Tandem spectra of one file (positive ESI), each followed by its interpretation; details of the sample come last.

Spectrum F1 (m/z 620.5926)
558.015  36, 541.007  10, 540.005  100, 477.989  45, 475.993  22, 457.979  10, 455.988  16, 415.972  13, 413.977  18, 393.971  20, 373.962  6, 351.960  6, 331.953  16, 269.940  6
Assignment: Likely inorganic or metal-containing ion. (p = 0.80). RT 0.8 min.

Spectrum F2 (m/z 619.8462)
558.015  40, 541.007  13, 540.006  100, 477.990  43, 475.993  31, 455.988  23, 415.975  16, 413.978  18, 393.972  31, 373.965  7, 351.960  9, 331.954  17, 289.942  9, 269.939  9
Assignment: Likely inorganic or metal-containing ion. (p = 0.80). RT 2.1 min.

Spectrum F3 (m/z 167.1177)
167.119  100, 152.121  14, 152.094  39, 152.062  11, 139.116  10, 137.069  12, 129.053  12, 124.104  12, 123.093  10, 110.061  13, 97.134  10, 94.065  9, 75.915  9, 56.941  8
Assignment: Likely formula C9H14N2O ([M+H]+, ion C9H15N2O+). RT 2.6 min.

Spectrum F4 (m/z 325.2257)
325.230  100 <precursor>, 307.221  17, 267.180  13, 200.130  18, 199.125  82 <C13H15N2+>, 188.127  21, 187.121  22 <C12H15N2+>, 183.091  15 <C12H11N2+>, 171.087  26, 170.085  28, 145.081  19, 132.068  90, 131.061  31 <C8H7N2+>, 119.059  12 <C7H7N2+>
Assignment: Ion formula probably C21H29N2O+. (p = 0.59). RT 4.6 min.

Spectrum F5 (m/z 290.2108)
288.295  19, 231.165  12, 230.156  100 <C15H20NO+ loss of C3H8O>, 215.137  11, 201.114  16, 188.109  22 <C12H14NO+>, 187.097  19, 186.126  13 <C13H16N+>, 183.148  11, 176.107  21 <C11H14NO+>, 173.085  17, 163.109  11, 153.126  13 <C10H17O+>, 116.904  12
Assignment: Likely formula C18H27NO2 ([M+H]+, ion C18H28NO2+). (p = 0.79). RT 5.6 min.

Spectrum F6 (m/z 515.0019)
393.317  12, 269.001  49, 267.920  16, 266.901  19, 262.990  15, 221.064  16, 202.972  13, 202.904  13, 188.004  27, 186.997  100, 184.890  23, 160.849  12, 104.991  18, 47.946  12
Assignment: Candidate ion formulas, none certain: C18H25BrKN2O4S2+ 0.38. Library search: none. RT 8.3 min.

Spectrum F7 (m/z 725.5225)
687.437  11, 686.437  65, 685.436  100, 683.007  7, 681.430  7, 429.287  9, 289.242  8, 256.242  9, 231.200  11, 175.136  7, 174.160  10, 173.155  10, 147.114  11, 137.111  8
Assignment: Fragments with one fitting formula: 174.160 C8H20N3O+. No confident formula. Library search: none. RT 10.3 min.

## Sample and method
Instrument: impact
Sample metadata: method: injection 20 uL; material: sea surface water; extract: carbon solid-phase filter
Dataset: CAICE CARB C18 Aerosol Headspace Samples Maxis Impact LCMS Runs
Tags: CAICE
